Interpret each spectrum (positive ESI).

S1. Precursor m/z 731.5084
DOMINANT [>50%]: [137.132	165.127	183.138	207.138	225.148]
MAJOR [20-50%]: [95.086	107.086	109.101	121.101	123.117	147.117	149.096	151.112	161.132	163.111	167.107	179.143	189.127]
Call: Tentative composition C43H71O9+. It comes off at 485 s.
Possible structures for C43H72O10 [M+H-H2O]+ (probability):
- 24% CCC(C(=O)O)C1OC(C(C)C(O)C(C)C(=O)C(CC)C2OC3(C=CCC4(CCC(C)(C5CCC(O)(CC)C(C)O5)O4)O3)C(C)CC2C)C(C)CC1C
- 5% CCC(C(=O)O)C1CCC(C)C(C(C)C(O)C(C)C(=O)C(CC)C2OC3(C=CC(O)C4(CCC(C)(C5CCC(C)(CC)C(C)O5)O4)O3)C(C)CC2C)O1
- 71% not listed

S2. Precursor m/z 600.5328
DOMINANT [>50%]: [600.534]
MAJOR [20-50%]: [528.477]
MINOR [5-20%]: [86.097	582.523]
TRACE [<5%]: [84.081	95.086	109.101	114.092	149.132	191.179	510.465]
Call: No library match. Candidate ion formulas, none certain: C39H70NO3+ (score 0.89, explains 90%). Top candidate: [M+H]+ of C39H69NO3. Neutral losses: H2O to 582.523. Low-mass fragments fit 86.097 C5H12N+. Commonly read as 86.097 (leucine or isoleucine immonium), though other structures fit. It comes off at 485 s.

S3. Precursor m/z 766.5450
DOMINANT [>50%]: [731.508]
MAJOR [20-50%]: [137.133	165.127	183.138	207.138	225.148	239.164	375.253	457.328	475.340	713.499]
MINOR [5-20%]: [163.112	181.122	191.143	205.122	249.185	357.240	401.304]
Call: Tentatively CCC(C(=O)O)C1OC(C(C)C(O)C(C)C(=O)C(CC)C2OC3(C=CCC4(CCC(C)(C5CCC(O)(CC)C(C)O5)O4)O3)C(C)CC2C)C(C)CC1C or a related isomer (C43H72O10, [M+NH4]+). It comes off at 489 s.
Possible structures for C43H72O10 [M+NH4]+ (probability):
- 11% CCC(C(=O)O)C1OC(C(C)C(O)C(C)C(=O)C(CC)C2OC3(C=CCC4(CCC(C)(C5CCC(O)(CC)C(C)O5)O4)O3)C(C)CC2C)C(C)CC1C
- 5% CCC(C(C)=O)C1CCC(C)C(C(C)C(O)C(C)C(=O)C(CC)C2OC3(CCC(=O)C4(CCC(C)(C5CCC(O)(CC)C(C)O5)O4)O3)C(C)CC2C)O1
- 84% not listed

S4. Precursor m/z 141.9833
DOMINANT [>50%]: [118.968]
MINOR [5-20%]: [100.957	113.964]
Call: Likely inorganic or metal-containing ion. It comes off at 490 s.

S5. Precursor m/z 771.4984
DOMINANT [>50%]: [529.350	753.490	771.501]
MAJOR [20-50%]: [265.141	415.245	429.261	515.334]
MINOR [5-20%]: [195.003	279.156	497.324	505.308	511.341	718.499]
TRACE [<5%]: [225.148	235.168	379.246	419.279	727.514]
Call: Tentatively CCC(C(=O)O)C1OC(C(C)C(O)C(C)C(=O)C(CC)C2OC3(C=CCC4(CCC(C)(C5CCC(O)(CC)C(C)O5)O4)O3)C(C)CC2C)C(C)CC1C or a related isomer (C43H72O10, [M+Na]+). Likely class: Prenol lipids. It comes off at 492 s.
Possible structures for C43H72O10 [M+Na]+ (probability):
- 15% CCC(C(=O)O)C1OC(C(C)C(O)C(C)C(=O)C(CC)C2OC3(C=CCC4(CCC(C)(C5CCC(O)(CC)C(C)O5)O4)O3)C(C)CC2C)C(C)CC1C
- 3% CCC(C(=O)O)C1CCC(C)C(C(C)C(O)C(C)C(=O)C(CC)C2OC3(C=CCC4(CCC(C)(C5CCC(CC)(CO)C(C)O5)O4)O3)C(C)CC2C)O1 (in silico)
- 3% CCC(C(=O)OC)C1CCC(C)C(C(C)C(O)C(C)C(=O)C(CC)C2OC3(C=CCC4(CCC(C)(C5CCC(O)(CC)C(C)O5)O4)O3)C(C)CC2C)O1 (in silico)
- 79% not listed

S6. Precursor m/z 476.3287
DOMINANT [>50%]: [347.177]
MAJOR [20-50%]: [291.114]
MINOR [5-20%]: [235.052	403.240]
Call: Tentative composition C28H47NO3P+. Likely class: Benzene and substituted derivatives. It comes off at 492 s.
Possible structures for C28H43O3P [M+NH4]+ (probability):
- 44% bis(2,4-ditert-butylphenyl) hydrogen phosphite, CC(C)(C)c1ccc(OP(O)Oc2ccc(C(C)(C)C)cc2C(C)(C)C)c(C(C)(C)C)c1
- 56% not listed

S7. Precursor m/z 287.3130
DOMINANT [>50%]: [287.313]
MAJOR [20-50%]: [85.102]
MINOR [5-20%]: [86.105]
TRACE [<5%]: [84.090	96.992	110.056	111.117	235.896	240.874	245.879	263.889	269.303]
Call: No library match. No formula scored well. Neutral losses: H2O to 269.303. Low-mass fragments fit 85.102 C6H13+. It comes off at 493 s.

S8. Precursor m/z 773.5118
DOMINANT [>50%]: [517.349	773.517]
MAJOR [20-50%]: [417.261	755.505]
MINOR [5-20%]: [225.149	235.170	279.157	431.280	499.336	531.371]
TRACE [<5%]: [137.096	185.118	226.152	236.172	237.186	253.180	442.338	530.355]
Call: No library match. No formula scored well. Neutral losses: H2O to 755.505. Low-mass fragments fit 137.096 C9H13O+. It comes off at 494 s.

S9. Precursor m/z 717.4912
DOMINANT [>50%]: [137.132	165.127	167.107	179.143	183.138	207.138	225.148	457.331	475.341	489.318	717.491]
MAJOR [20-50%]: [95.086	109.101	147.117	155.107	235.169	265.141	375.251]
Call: Tentatively 17-Epi-deoxy(O-8)-salinomycin, CCC(C(=O)O)C1CCC(C)C(C(C)C(O)C(C)C(=O)C(CC)C2OC3(C=CCC4(CCC(C)(C5CCC(O)(CC)C(C)O5)O4)O3)C(C)CC2C)O1 or a related isomer (C42H70O10, [M+H-H2O]+). It comes off at 497 s.
Possible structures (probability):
- 35% 17-Epi-deoxy(O-8)-salinomycin, CCC(C(=O)O)C1CCC(C)C(C(C)C(O)C(C)C(=O)C(CC)C2OC3(C=CCC4(CCC(C)(C5CCC(O)(CC)C(C)O5)O4)O3)C(C)CC2C)O1 as [M+H-H2O]+
- 12% CCC(C(=O)O)C1CCC(C)C(C(C)C(O)C(C)C(=O)C(CC)C2OC3(CCC(O)C4(CCC(C)(C5CCC(O)(CC)C(C)O5)O4)O3)C(C)CC2C)O1 as [M+H-2H2O]+
- 5% CCC(CC(C)C(O)C(C)C1OC(C(CC)C(=O)O)CCC1C)C1OC2(C=CC(=O)C3(CCC(C)(C4CCC(O)(CC)C(C)O4)O3)O2)C(C)CC1C as [M+H-H2O]+
- 4% CCC1CCC(C2(C)CCC3(O2)OC2(CCC3=O)OC(C(CC)C(=O)C(C)C(O)C(C)C3OC(C(CC)C(=O)O)CCC3C)C(C)CC2C)OC1C as [M+H-H2O]+
- 44% not listed

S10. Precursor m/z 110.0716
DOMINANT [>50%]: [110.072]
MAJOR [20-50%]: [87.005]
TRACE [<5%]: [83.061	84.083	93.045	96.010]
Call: Ion C5H8N3+, likely [M+H]+ of C5H7N3; structure open. It comes off at 501 s.

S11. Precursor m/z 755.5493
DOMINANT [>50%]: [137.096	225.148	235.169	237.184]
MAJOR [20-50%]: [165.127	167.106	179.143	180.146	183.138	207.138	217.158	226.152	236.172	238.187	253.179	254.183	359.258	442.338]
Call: Ion C42H76NO10+, likely [M+NH4]+ of C42H72O10; structure open. What was isolated is the M+1 isotope of that ion. It comes off at 502 s.

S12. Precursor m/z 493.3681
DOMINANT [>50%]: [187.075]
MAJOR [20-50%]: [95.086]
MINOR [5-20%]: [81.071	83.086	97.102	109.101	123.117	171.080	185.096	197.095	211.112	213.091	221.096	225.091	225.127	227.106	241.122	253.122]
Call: Tentative composition C33H49O3+. It comes off at 507 s.

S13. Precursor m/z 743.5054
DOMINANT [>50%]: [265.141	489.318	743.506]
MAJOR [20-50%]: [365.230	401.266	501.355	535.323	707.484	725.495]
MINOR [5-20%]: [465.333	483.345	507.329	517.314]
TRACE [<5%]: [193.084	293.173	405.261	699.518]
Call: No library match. Candidate ion formulas, none certain: C42H72NaO9+ (score 0.19, explains 97%). Neutral losses: H2O to 725.495, 2 H2O to 707.484. It comes off at 510 s.

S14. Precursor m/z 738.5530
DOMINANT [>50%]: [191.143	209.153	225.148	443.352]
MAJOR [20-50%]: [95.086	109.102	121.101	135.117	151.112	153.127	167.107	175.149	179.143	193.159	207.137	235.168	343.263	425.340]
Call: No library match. No formula scored well. Low-mass fragments fit 135.117 C10H15+, 109.102 C8H13+, 95.086 C7H11+. It comes off at 511 s.

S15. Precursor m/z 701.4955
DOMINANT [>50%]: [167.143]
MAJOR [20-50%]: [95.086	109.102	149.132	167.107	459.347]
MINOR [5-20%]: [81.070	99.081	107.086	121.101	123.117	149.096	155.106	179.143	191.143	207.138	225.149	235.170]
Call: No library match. Candidate ion formulas, none certain: C42H69O8+ (score 0.21, explains 100%). Low-mass fragments fit 149.132 C11H17+, 109.102 C8H13+, 95.086 C7H11+. It comes off at 515 s.

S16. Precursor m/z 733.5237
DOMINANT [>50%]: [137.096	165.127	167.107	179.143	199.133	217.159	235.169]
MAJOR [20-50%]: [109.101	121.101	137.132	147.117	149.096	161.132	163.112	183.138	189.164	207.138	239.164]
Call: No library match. Candidate ion formulas, none certain: C43H73O9+ (score 0.82, explains 96%). Top candidate: [M+H]+ of C43H72O9. Low-mass fragments fit 147.117 C11H15+, 121.101 C9H13+, 109.101 C8H13+. It comes off at 518 s.

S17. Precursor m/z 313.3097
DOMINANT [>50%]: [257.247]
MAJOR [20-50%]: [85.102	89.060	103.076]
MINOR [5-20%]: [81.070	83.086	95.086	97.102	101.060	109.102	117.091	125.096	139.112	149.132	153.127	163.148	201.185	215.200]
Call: Ion C20H41O2+, likely [M+H]+ of C20H40O2; structure open. Likely class: Fatty Acyls. It comes off at 519 s.
Possible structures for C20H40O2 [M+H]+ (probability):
- 6% Butyl palmitate, CCCCCCCCCCCCCCCC(=O)OCCCC
- 5% Isobutyl palmitate, CCCCCCCCCCCCCCCC(=O)OCC(C)C
- 89% not listed

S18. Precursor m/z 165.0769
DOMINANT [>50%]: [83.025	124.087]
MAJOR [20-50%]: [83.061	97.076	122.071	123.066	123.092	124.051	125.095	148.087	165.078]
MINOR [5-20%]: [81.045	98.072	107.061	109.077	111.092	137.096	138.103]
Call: Tentative composition C7H9N4O+. It comes off at 531 s.

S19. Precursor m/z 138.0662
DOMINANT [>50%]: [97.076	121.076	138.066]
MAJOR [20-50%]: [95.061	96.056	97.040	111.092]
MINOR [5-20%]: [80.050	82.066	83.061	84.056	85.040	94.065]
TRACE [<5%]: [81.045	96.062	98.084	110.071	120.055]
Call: Tentative composition C6H8N3O+. It comes off at 532 s.

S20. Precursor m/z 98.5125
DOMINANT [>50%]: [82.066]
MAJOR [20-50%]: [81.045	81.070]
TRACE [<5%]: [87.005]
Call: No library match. No formula scored well. It comes off at 537 s.

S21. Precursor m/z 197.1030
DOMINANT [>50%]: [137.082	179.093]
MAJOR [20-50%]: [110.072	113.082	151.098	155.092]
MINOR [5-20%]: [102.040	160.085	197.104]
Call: Ion C8H13N4O2+, likely [M+H]+ of C8H12N4O2; structure open. It comes off at 539 s.

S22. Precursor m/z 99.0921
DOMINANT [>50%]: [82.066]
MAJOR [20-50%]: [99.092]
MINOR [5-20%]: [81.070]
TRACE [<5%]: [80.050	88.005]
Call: Tentative composition C5H11N2+. It comes off at 541 s.

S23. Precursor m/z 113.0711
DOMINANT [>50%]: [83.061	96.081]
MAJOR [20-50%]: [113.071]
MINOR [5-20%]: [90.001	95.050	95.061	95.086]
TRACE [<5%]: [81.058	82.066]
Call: Ion C5H9N2O+, likely [M+H]+ of C5H8N2O; structure open. It comes off at 543 s.
Possible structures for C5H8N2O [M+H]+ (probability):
- 7% (1-methylpyrazol-4-yl)methanol, Cn1cc(CO)cn1
- 5% 2H-pyrimidin-1-ylmethanol, OCN1C=CC=NC1
- 4% (2-methylpyrazol-3-yl)methanol, Cn1nccc1CO
- 4% (4-methylpyrazol-1-yl)methanol, Cc1cnn(CO)c1
- 80% not listed

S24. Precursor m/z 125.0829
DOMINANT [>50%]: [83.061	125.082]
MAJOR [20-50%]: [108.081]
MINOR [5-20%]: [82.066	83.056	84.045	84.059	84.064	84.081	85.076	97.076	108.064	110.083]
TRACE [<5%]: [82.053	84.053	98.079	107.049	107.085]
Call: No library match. No formula scored well. Low-mass fragments fit 108.081 C7H10N+, 83.061 C4H7N2+, 82.066 C5H8N+. It comes off at 544 s.

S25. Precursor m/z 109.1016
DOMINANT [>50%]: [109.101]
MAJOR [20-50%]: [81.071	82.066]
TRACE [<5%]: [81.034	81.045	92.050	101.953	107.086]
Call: Tentative composition C8H13+. This scan alone may not settle the call. It comes off at 550 s.

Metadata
Source: Streptomyces albus
Acquired on: Q Exactive
Preparation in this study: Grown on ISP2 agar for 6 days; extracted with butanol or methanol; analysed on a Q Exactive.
Study design: Streptomyces albus ATCC 21838 was grown on ISP2 agar and extracted with butanol and methanol to profile its metabolites.
Strain: ATCC 21838
Time: 6 days
Medium: ISP2 agar
Dataset: Streptomyces albus ATCC 21838
Repository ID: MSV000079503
